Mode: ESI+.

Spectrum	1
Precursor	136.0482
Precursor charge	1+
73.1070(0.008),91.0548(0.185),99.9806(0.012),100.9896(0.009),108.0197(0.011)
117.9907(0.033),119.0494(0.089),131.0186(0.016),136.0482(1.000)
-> Best ion formula, uncertain: C4H7N3NaO+. This ion alone may not settle the call. Retention 0.3 min.

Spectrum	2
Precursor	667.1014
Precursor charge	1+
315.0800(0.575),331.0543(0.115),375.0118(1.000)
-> Ranked ion formulas (unconfirmed): C20H30N4NaO16P2+ (91% of fragment height). Retention 0.5 min.

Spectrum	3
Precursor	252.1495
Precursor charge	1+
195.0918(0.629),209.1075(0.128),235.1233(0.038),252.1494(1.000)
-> [M+H]+ of C16H17N3; best candidate, uncertain: N-demethylmirtazapine, c1ccc2c(c1)Cc1cccnc1N1CCNCC21. (p = 0.67). Retention 2.5 min.
Peak assignments: m/z 195.0918 C13H11N2+ (C3H7N lost); m/z 209.1075 C14H13N2+ (C2H5N lost); m/z 235.1233 C16H15N2+ (NH3 lost); m/z 252.1494 precursor
Ranked candidates for C16H17N3 [M+H]+: N-demethylmirtazapine, c1ccc2c(c1)Cc1cccnc1N1CCNCC21: 0.67; Cc1cc2c3ccccc3nc-2c2n1C(C)NCC2: 0.09; not listed: 0.24

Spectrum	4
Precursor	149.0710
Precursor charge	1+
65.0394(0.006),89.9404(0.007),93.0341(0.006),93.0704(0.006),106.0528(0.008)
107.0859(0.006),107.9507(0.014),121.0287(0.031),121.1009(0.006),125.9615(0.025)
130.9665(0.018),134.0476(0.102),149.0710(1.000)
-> Best ion formula, uncertain: C8H9N2O+. This spectrum alone may not be enough to confirm it. (p = 0.83). Retention 2.9 min.
Peak assignments: m/z 65.0394 C5H5+ (C3H4N2O lost); m/z 93.0341 C6H5O+ (C2H4N2 lost); m/z 93.0704 C7H9+ (CN2O lost); m/z 134.0476 C7H6N2O+•; m/z 149.0710 precursor
Ranked candidates for C8H8N2O [M+H]+: 5-methoxybenzimidazole, COc1ccc2nc[nH]c2c1: 0.42; not listed: 0.58

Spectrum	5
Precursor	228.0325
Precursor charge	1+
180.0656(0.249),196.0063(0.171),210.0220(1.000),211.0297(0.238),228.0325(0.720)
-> Likely formula C9H9NO4S ([M+H]+, ion C9H10NO4S+). (p = 0.87). Retention 2.9 min.
Peak assignments: m/z 180.0656 C9H10NO3+ (OS lost); m/z 196.0063 C8H6NO3S+ (CH4O lost); m/z 210.0220 C9H8NO3S+ (H2O lost); m/z 211.0297 C9H9NO3S+•; m/z 228.0325 precursor

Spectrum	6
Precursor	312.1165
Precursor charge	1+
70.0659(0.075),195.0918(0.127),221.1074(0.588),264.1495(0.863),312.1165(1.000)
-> Likely 6-piperazin-1-ylbenzo[b][1,4]benzothiazepine 11-oxide, O=S1c2ccccc2N=C(N2CCNCC2)c2ccccc21 (C17H17N3OS, [M+H]+). Likely class: Benzothiazepines. (p = 0.77). Retention 3.1 min.
Peak assignments: m/z 70.0659 C4H8N+; m/z 195.0918 C13H11N2+ (C4H7NOS lost); m/z 221.1074 C15H13N2+ (C2H5NOS lost); m/z 264.1495 C17H18N3+ (OS lost); m/z 312.1165 precursor
Ranked candidates for C17H17N3OS [M+H]+: 6-piperazin-1-ylbenzo[b][1,4]benzothiazepine 11-oxide, O=S1c2ccccc2N=C(N2CCNCC2)c2ccccc21: 0.77; not listed: 0.23

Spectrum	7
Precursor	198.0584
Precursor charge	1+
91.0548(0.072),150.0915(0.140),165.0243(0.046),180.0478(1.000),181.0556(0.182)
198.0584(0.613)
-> Likely formula C9H11NO2S ([M+H]+, ion C9H12NO2S+). (p = 0.84). Retention 3.2 min.
Peak assignments: m/z 91.0548 C7H7+ (C2H5NO2S lost); m/z 150.0915 C9H12NO+ (OS lost); m/z 180.0478 C9H10NOS+ (H2O lost); m/z 181.0556 C9H11NOS+•; m/z 198.0584 precursor

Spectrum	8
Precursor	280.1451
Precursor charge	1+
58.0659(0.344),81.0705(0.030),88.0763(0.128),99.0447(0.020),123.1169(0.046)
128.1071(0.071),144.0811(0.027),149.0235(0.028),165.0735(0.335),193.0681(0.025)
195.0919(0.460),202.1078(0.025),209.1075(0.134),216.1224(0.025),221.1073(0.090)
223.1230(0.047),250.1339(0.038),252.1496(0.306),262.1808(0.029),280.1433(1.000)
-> Small ions: 144.0811 C10H10N+, 128.1071 C7H14NO+, 123.1169 C9H15+, 88.0763 C4H10NO+, 81.0705 C6H9+. Retention 3.4 min.

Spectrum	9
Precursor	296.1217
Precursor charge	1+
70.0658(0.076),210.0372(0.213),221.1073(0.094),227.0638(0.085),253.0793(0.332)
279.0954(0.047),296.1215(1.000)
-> c1ccc2c(c1)N=C(N1CCNCC1)c1ccccc1S2; C17H17N3S, [M+H]+. No standard was run. Likely class: Benzothiazepines. (p = 0.98). Retention 3.4 min.
Peak assignments: m/z 70.0658 C4H8N+; m/z 210.0372 C13H8NS+ (*C1=Nc2ccccc2Sc2ccccc21); m/z 221.1073 C15H13N2+ (C2H5NS lost); m/z 227.0638 C13H11N2S+ (C4H7N lost); m/z 279.0954 C17H15N2S+ (NH3 lost); m/z 296.1215 precursor
Ranked candidates for C17H17N3S [M+H]+: c1ccc2c(c1)N=C(N1CCNCC1)c1ccccc1S2: 0.98; not listed: 0.02

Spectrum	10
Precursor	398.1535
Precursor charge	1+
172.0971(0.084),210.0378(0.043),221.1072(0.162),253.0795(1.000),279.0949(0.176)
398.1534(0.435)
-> Likely O=C(O)COCCN1CCN(C2=Nc3ccccc3Sc3ccccc32)CC1 (C21H23N3O3S, [M+H]+). Likely class: Benzothiazepines. (p = 0.75). Retention 3.6 min.
Peak assignments: m/z 172.0971 C8H14NO3+; m/z 210.0378 C13H8NS+ (*C1=Nc2ccccc2Sc2ccccc21); m/z 221.1072 C15H13N2+ (C6H11NO3S lost); m/z 253.0795 C15H13N2S+ (C6H11NO3 lost); m/z 398.1534 precursor
Ranked candidates for C21H23N3O3S [M+H]+: O=C(O)COCCN1CCN(C2=Nc3ccccc3Sc3ccccc32)CC1: 0.75; not listed: 0.25

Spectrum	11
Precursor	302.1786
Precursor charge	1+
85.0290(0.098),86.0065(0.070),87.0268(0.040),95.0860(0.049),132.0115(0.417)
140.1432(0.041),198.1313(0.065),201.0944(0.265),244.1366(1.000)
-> Likely formula C15H27NO3S ([M+H]+, ion C15H28NO3S+). Likely class: Carboxylic acids and derivatives. (p = 0.82). Retention 4.1 min.
Peak assignments: m/z 85.0290 C4H5O2+; m/z 86.0065 C3H4NS+; m/z 87.0268 C4H7S+; m/z 95.0860 C7H11+; m/z 132.0115 C4H6NO2S+ (C11H22O lost); m/z 140.1432 C9H18N+ (C6H10O3S lost); m/z 198.1313 C11H20NS+ (C4H8O3 lost); m/z 201.0944 C10H17O2S+ (C5H11NO lost); m/z 244.1366 C12H22NO2S+ (C3H6O lost)

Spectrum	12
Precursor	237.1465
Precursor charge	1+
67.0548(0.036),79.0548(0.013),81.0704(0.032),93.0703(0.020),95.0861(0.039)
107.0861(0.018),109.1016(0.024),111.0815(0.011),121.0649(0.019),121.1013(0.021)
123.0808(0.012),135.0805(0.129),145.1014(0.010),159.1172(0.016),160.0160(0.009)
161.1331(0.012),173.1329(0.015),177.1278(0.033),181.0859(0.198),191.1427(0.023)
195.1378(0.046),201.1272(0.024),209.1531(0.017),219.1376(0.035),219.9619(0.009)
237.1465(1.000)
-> Best ion formula, uncertain: C12H22NaO3+. This ion alone may not settle the call. (p = 0.53). Retention 4.7 min.
Peak assignments: m/z 67.0548 C5H7+ (C7H15NaO3 lost); m/z 79.0548 C6H7+ (C6H15NaO3 lost); m/z 81.0704 C6H9+ (C6H13NaO3 lost); m/z 93.0703 C7H9+ (C5H13NaO3 lost); m/z 95.0861 C7H11+ (C5H11NaO3 lost); m/z 107.0861 C8H11+ (C4H11NaO3 lost); m/z 109.1016 C8H13+ (C4H9NaO3 lost); m/z 111.0815 C7H11O+ (C5H11NaO2 lost); m/z 121.0649 C8H9O+ (C4H13NaO2 lost); m/z 121.1013 C9H13+ (C3H9NaO3 lost); m/z 123.0808 C8H11O+ (C4H11NaO2 lost); m/z 135.0805 C9H11O+ (C3H11NaO2 lost); m/z 145.1014 C11H13+ (CH9NaO3 lost); m/z 159.1172 C12H15+ (H7NaO3 lost); m/z 161.1331 C12H17+ (H5NaO3 lost); m/z 177.1278 C12H17O+ (H5NaO2 lost); m/z 195.1378 C12H19O2+ (H3NaO lost); m/z 237.1465 precursor

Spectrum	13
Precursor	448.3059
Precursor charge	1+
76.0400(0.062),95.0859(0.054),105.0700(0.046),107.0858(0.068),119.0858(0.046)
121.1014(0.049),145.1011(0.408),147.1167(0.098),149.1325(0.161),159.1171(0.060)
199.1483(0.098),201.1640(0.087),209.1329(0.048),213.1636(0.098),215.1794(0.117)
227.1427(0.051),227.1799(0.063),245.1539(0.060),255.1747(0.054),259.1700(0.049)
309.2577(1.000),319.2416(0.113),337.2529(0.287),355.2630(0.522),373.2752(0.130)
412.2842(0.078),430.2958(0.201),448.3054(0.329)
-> Likely formula C26H41NO5 ([M+H]+, ion C26H42NO5+). Retention 4.8 min.

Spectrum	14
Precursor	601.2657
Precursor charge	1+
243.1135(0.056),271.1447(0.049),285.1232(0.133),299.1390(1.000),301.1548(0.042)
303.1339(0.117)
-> The ion is C33H37N4O7+. Retention 4.9 min.

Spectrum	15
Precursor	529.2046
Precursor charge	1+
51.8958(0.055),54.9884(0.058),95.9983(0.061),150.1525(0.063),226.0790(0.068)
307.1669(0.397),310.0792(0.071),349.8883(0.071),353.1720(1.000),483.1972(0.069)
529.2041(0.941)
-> Best ion formula, uncertain: C26H34NaO10+. This scan alone may not settle the call. Retention 4.9 min.

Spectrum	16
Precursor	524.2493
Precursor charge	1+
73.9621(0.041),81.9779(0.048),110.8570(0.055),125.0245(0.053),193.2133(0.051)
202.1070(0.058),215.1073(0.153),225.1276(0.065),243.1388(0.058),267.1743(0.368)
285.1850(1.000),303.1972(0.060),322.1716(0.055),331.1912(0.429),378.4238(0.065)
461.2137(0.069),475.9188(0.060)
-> Likely formula C26H34O10 ([M+NH4]+, ion C26H38NO10+). (p = 0.86). Retention 4.9 min.
Peak assignments: m/z 125.0245 C6H5O3+; m/z 215.1073 C14H15O2+; m/z 225.1276 C16H17O+; m/z 243.1388 C16H19O2+; m/z 267.1743 C19H23O+; m/z 285.1850 C19H25O2+; m/z 303.1972 C19H27O3+; m/z 331.1912 C20H27O4+ (C6H11NO6 lost)

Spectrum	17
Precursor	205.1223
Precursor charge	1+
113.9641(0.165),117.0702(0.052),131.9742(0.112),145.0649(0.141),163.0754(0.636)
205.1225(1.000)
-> Best ion formula, uncertain: C13H17O2+. (p = 0.59). Retention 5.2 min.
Peak assignments: m/z 117.0702 C9H9+ (C4H8O2 lost); m/z 145.0649 C10H9O+ (C3H8O lost); m/z 163.0754 C10H11O2+ (C3H6 lost); m/z 205.1225 precursor

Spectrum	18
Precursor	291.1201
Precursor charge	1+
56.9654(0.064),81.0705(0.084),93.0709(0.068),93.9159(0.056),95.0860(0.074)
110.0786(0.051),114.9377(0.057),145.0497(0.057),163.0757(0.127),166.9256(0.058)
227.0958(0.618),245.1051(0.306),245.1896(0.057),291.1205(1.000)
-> Best ion formula, uncertain: C14H20NaO5+. This scan alone may not settle the call. Retention 5.3 min.

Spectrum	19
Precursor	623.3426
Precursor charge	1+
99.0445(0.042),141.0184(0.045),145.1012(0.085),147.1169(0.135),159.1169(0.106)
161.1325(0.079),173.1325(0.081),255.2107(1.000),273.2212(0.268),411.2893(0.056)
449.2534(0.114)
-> Likely formula C33H50O11 ([M+H]+, ion C33H51O11+). Likely class: Steroids and steroid derivatives. (p = 0.84). Retention 5.4 min.
Peak assignments: m/z 99.0445 C5H7O2+; m/z 141.0184 C6H5O4+; m/z 145.1012 C11H13+; m/z 147.1169 C11H15+; m/z 159.1169 C12H15+; m/z 161.1325 C12H17+; m/z 173.1325 C13H17+; m/z 255.2107 C19H27+
Ranked candidates for C33H50O11 [M+H]+: CC1C2C(CC3C4CCC5CC(OC6OC(C(=O)O)C(O)C(O)C6O)CCC5(C)C4CCC32C)OC12CCC(C(=O)O)CO2 (in silico): 0.12; not listed: 0.88

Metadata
Organism or sample type: Homo sapiens
Mass spectrometer: Q Exactive
Extract: methanol-water (4:1)
Method: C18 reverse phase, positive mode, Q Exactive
Material: blood plasma
Clinical group: Alzheimer's disease or chronic illness
Study: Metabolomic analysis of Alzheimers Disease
Tags: Alzheimer's, Plasma, CSF
Repository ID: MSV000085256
